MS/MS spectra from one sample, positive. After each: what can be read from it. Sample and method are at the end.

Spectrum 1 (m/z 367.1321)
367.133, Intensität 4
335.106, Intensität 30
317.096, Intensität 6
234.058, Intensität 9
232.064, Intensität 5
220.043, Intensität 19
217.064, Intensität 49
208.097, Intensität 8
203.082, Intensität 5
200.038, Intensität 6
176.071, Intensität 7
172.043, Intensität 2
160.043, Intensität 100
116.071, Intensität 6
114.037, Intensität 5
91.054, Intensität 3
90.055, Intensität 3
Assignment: Likely COC(=O)C(NC(=O)Cc1ccccc1)C1NC(C(=O)O)C(C)(C)S1 (C17H22N2O5S, [M+H]+). Class: Carboxylic acids and derivatives. Confidence 0.72. Retention 163 s.
Assigned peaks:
  367.133 precursor
  335.106 C16H19N2O4S+ (loss of CH4O)
  317.096 C16H17N2O3S+ (loss of CH6O2)
  234.058 C12H12NO2S+ (loss of C5H11NO3)
  232.064 C9H14NO4S+ (*C(C(=O)OC)C1NC(C(=O)O)C(C)(C)S1)
  220.043 C11H10NO2S+ (loss of C6H13NO3)
  208.097 C11H14NO3+ (*C(NC(=O)Cc1ccccc1)C(=O)OC)
  203.082 C11H11N2O2+ (loss of C6H12O3S)
  200.038 C8H10NO3S+ (loss of C9H13NO2)
  176.071 C10H10NO2+ (loss of C7H13NO3S)
  160.043 C6H10NO2S+ (*C1NC(C(=O)O)C(C)(C)S1)
  116.071 C5H10NO2+
  114.037 C5H8NS+
Chance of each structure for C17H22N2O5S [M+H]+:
  72% COC(=O)C(NC(=O)Cc1ccccc1)C1NC(C(=O)O)C(C)(C)S1
  28% not listed

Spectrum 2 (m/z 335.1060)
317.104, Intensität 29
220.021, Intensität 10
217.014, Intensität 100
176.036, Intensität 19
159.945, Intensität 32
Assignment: Ion formula probably C16H19N2O4S+. This scan alone may not settle the call. Much of the strong signal is not assigned to this ion. Retention 164 s.

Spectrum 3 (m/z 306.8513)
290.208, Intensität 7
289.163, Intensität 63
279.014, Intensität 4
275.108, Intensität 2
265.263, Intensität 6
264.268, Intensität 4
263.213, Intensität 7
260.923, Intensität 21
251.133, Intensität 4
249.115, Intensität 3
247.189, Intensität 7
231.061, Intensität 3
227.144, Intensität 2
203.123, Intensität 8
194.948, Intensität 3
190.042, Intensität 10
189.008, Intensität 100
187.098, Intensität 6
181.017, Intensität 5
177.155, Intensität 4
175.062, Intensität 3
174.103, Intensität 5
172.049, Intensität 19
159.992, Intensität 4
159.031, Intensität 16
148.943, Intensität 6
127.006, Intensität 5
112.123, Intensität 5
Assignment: Reads as inorganic or metal-containing ion. This scan alone may not settle the call. Confidence 0.78. Retention 162 s.

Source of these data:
Species: Homo sapiens
Instrument: LTQ Orbitrap Velos
Study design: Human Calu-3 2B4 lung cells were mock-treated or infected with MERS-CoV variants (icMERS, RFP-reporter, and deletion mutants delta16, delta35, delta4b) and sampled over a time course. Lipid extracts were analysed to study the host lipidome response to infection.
Time: 18 hours
Treatment: MERS-CoV delta35 mutant infection
Material: Calu-3 2B4 cells
Method: lipidomics, positive mode
Dataset: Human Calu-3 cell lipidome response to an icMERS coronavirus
